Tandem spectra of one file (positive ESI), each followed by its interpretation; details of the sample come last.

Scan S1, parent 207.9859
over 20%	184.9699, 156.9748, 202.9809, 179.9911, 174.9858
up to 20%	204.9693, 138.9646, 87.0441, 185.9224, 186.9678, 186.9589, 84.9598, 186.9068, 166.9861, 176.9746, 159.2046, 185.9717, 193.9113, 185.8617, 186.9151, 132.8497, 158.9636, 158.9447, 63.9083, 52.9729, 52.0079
Likely inorganic or metal-containing ion. Estimated probability 0.80. Eluted at 0.7 min.

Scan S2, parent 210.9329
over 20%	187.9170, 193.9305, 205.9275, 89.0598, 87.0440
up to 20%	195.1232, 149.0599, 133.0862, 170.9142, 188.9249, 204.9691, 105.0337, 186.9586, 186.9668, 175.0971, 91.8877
Likely inorganic or metal-containing ion. A better scan would help confirm this. Estimated probability 0.78. Eluted at 0.7 min.

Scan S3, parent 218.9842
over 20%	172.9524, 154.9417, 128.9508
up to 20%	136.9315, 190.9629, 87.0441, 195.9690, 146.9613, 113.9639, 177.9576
Likely inorganic or metal-containing ion. Estimated probability 0.80. Eluted at 0.8 min.

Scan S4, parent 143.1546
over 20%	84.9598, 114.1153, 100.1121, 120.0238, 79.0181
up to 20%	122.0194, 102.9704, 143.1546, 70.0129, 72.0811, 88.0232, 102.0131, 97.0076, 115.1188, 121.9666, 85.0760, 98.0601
Ion C8H19N2+, likely [M+H]+ of C8H18N2; structure open. Some main peaks are unassigned, so the spectrum may be mixed. Eluted at 3.0 min.

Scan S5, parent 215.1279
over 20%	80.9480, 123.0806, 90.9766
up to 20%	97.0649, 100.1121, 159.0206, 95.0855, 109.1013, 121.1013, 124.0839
Ion C11H19O4+, likely [M+H]+ of C11H18O4; structure open. Some main peaks are unassigned, so the spectrum may be mixed. Eluted at 4.6 min.

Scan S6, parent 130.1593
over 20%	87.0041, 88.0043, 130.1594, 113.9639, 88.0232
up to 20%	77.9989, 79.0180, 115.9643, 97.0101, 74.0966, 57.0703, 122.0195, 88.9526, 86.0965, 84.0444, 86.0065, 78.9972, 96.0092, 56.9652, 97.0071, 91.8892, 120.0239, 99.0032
Tentative composition C8H20N+. This spectrum alone may not be enough to confirm it. Some main peaks are unassigned, so the spectrum may be mixed. Eluted at 4.8 min.

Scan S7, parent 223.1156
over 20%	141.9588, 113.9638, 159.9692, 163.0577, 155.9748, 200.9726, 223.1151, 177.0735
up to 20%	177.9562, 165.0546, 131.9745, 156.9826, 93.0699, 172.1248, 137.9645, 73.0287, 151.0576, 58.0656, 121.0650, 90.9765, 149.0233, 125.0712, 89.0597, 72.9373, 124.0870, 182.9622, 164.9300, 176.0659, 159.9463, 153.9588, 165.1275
Tentative composition C13H19OS+. This spectrum alone may not be enough to confirm it. Some main peaks are unassigned, so the spectrum may be mixed. Eluted at 5.1 min.

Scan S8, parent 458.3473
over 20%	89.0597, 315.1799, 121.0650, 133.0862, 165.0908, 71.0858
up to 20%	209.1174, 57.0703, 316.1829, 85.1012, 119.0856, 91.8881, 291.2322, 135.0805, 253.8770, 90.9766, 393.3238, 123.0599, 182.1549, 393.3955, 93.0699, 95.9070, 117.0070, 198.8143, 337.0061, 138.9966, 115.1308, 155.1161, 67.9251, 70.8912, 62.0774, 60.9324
Tentatively CCCCCCCCCc1ccc(OCCOCCOCCOCCOCCO)cc1 or a related isomer (C25H44O6, [M+NH4]+). Estimated probability 0.51. Eluted at 6.9 min.
Annotated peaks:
  57.0703: C4H9+
  71.0858: C5H11+
  85.1012: C6H13+
  93.0699: C7H9+
  119.0856: C9H11+
  121.0650: C8H9O+
  135.0805: C9H11O+
  165.0908: C10H13O2+
  182.1549: C11H20NO+
  209.1174: C12H17O3+
  315.1799: C16H27O6+
Possible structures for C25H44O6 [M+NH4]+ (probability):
  CCCCCCCCCc1ccc(OCCOCCOCCOCCOCCO)cc1: 16%
  CCCCCCC(C)(C)c1ccc(OCCOCCOCCOCCOCCO)cc1: 13%
  not listed: 71%

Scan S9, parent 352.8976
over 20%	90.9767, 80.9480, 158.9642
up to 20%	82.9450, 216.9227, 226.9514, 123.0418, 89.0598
Likely inorganic or metal-containing ion. Estimated probability 0.80. Eluted at 7.4 min.

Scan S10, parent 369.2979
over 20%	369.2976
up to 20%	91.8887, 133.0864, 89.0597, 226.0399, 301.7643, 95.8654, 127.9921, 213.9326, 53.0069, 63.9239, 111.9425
Ion formula C20H42NaO4+; adduct and structure open. This ion alone may not settle the call. Eluted at 7.5 min.

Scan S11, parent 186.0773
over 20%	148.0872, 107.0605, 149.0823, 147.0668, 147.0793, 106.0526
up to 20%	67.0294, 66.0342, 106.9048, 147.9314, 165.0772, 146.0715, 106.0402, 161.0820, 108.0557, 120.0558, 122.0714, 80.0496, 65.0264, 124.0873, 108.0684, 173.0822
Small ions: 108.0557 C5H6N3+, 107.0605 C6H7N2+, 106.0402 C5H4N3+, 80.0496 C5H6N+, 67.0294 C3H3N2+, 66.0342 C4H4N+. Formula: undetermined. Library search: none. Eluted at 7.7 min.

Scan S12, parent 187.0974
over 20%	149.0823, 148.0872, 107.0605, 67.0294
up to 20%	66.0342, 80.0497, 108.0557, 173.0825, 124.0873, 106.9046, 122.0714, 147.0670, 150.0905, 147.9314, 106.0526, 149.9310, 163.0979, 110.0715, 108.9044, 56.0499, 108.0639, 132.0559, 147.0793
Tentative composition C10H11N4+. Estimated probability 0.56. Eluted at 7.8 min.
Annotated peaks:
  56.0499: C3H6N+
  66.0342: C4H4N+
  67.0294: C3H3N2+
  80.0497: C5H6N+
  107.0605: C6H7N2+ (C4H4N2 lost)
  108.0557: C5H6N3+ (C5H5N lost)
  110.0715: C5H8N3+ (C5H3N lost)
  122.0714: C6H8N3+ (C4H3N lost)
  132.0559: C7H6N3+ (C3H5N lost)
  147.0670: C7H7N4+ (C3H4 lost)
  148.0872: C8H10N3+ (C2HN lost)
  149.0823: C7H9N4+ (C3H2 lost)
  173.0825: C9H9N4+ (CH2 lost)

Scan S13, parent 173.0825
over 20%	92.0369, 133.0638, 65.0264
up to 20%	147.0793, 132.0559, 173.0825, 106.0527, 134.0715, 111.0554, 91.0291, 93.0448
Tentative composition C9H9N4+. Possibly formed in the source. Estimated probability 0.90. Eluted at 8.6 min.
Annotated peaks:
  65.0264: C4H3N+•
  91.0291: C5H3N2+ (C4H6N2 lost)
  92.0369: C5H4N2+•
  93.0448: C5H5N2+ (C4H4N2 lost)
  106.0527: C6H6N2+•
  132.0559: C7H6N3+ (C2H3N lost)
  133.0638: C7H7N3+•
  134.0715: C7H8N3+ (C2HN lost)
  147.0793: C8H9N3+•
  173.0825: C9H9N4+ (precursor)

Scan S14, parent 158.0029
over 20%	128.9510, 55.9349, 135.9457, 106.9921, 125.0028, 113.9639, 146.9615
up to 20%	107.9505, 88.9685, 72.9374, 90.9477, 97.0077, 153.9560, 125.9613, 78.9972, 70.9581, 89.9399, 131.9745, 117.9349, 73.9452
Likely inorganic or metal-containing ion. Estimated probability 0.80. Eluted at 9.9 min.

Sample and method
Mass spectrometer: Q Exactive
Study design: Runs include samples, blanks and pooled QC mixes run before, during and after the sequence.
Project: Laboratory UC Berkeley Metabolomics
Keywords: metabolomics, LC/MS
